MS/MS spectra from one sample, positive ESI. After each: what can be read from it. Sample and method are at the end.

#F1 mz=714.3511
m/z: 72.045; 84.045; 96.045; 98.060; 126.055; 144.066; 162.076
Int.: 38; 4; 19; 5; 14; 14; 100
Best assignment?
Low-mass fragments fit 144.066 C6H10NO3+, 98.060 C5H8NO+, 96.045 C5H6NO+, 72.045 C3H6NO+. Candidate ion formulas, none certain: C35H56NO12S+ (89% of fragment height); C31H56NO17+ (86% of fragment height). Retention time: 3.7 min.

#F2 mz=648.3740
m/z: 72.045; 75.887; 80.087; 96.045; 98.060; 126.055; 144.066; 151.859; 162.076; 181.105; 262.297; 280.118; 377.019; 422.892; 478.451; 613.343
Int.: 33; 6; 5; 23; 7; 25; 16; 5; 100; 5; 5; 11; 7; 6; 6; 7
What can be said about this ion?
Candidate ion formulas, none certain: C35H54NO10+ (62% of fragment height); C32H58NO10S+ (71% of fragment height). Under C35H54NO10+: main product ions: 280.118 C14H18NO5+, 162.076 C6H12NO4+. Retention time: 3.8 min.

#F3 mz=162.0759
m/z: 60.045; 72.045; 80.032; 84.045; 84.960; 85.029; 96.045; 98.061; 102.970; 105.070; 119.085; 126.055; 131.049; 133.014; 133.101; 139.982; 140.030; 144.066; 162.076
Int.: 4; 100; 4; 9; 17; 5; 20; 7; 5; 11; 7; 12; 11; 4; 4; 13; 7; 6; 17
label: C2H6NO+; C3H6NO+; -; C4H6NO+; -; C4H5O2+; C5H6NO+; C5H8NO+; -; -; -; C6H8NO2+; -; -; -; -; -; C6H10NO3+; C6H12NO4+ precursor
Annotation?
Ion formula C6H12NO4+; adduct and structure open. Estimated probability 0.99. Retention time: 3.8 min.
Possible structures for C6H13NO5 [M+H-H2O]+ (probability): 0.30 Glucosamine, NC1C(O)OC(CO)C(O)C1O | 0.09 2-amino-3,4,5,6-tetrahydroxyhexanal, NC(C=O)C(O)C(O)C(O)CO | 0.61 not listed

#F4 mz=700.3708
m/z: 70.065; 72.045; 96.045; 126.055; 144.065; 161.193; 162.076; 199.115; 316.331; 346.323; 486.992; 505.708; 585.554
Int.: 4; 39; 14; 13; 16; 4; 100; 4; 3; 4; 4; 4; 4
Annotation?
Low-mass fragments fit 144.065 C6H10NO3+, 126.055 C6H8NO2+, 96.045 C5H6NO+, 72.045 C3H6NO+. Retention time: 3.9 min.

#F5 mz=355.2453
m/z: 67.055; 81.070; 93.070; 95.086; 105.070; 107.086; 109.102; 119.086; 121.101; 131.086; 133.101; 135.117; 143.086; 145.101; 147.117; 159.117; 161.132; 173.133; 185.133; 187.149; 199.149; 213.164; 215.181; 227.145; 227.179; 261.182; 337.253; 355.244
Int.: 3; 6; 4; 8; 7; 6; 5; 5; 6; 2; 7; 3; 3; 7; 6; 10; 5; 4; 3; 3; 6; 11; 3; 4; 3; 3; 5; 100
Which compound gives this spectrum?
Low-mass fragments fit 173.133 C13H17+, 161.132 C12H17+, 159.117 C12H15+, 147.117 C11H15+, 145.101 C11H13+, 143.086 C11H11+, 135.117 C10H15+, 133.101 C10H13+, 131.086 C10H11+, 121.101 C9H13+, 119.086 C9H11+, 109.102 C8H13+, 107.086 C8H11+, 105.070 C8H9+, 95.086 C7H11+, 93.070 C7H9+, 81.070 C6H9+, 67.055 C5H7+. Candidate ion formulas, none certain: C18H36NaO5+ (91% of fragment height). Retention time: 4.4 min.

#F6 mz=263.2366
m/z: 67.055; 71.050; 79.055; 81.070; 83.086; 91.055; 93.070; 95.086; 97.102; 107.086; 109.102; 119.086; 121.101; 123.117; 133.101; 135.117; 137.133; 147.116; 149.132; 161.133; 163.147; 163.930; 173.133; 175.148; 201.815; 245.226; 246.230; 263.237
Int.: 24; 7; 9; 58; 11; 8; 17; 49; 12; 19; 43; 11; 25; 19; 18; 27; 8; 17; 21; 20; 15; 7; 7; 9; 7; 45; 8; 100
label: C5H7+; C4H7O+; C6H7+; C6H9+; C6H11+; C7H7+; C7H9+; C7H11+; C7H13+; C8H11+; C8H13+; C9H11+; C9H13+; C9H15+; C10H13+; C10H15+; C10H17+; C11H15+; C11H17+; C12H17+; -; -; -; C13H19+; -; C18H29+; -; C18H31O+ precursor
Best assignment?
Ion formula C18H31O+; adduct and structure open. Estimated probability 1.00. Retention time: 5.2 min.

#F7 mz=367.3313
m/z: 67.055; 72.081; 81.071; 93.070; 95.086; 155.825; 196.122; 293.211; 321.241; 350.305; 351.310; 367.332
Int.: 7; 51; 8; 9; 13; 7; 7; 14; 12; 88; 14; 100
label: C5H7+; C4H10N+; C6H9+; C7H9+; C7H11+; -; -; -; -; C22H40NO2+; -; C22H43N2O2+ precursor
Which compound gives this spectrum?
Tentatively the lipid FA 18:2;O amide of putrescine (C22H42N2O2, [M+H]+). Estimated probability 0.68. Retention time: 5.6 min.

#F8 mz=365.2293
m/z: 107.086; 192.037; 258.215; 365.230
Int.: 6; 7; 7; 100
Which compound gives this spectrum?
Ion formula probably C19H34NaO5+. This ion alone may not settle the call. Retention time: 6.0 min.

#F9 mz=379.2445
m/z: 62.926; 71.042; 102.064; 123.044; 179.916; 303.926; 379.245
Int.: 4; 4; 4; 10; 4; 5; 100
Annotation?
Ion formula probably C20H36NaO5+. This ion alone may not settle the call. Retention time: 6.4 min.

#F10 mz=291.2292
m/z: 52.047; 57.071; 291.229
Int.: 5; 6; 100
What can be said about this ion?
Ion formula probably C17H32NaO2+. This ion alone may not settle the call. Retention time: 6.6 min.

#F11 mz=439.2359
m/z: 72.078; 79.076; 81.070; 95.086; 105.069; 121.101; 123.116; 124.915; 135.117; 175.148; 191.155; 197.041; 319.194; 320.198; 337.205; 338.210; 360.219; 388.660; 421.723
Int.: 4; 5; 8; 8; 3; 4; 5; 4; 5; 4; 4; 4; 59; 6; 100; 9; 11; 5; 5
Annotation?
Low-mass fragments fit 95.086 C7H11+, 81.070 C6H9+. Retention time: 7.4 min.

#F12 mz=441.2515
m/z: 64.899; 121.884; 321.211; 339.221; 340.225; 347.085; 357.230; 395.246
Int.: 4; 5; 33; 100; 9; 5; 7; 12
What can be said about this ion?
Precursor loses CH2O2 to 395.246. Candidate ion formulas, none certain: C23H38ClN2O4+ (79% of fragment height). Retention time: 7.8 min.

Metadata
Species: Rattus norvegicus
MS platform: Q Exactive
Study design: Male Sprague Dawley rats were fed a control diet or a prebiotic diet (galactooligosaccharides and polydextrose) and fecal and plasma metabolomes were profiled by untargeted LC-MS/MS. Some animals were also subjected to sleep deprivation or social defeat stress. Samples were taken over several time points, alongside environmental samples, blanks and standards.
Run details: strain: Sprague Dawley; treatment: prebiotic diet (GOS and polydextrose); latitude and longitude as deposited: 42.06 N, 87.67 W; material: feces; time: time point 1; extract: methanol-water methanol-water (1:1); method: C18 reverse phase, positive mode, Q Exactive
Data set: ONR Primary - Stool and Plasma
MassIVE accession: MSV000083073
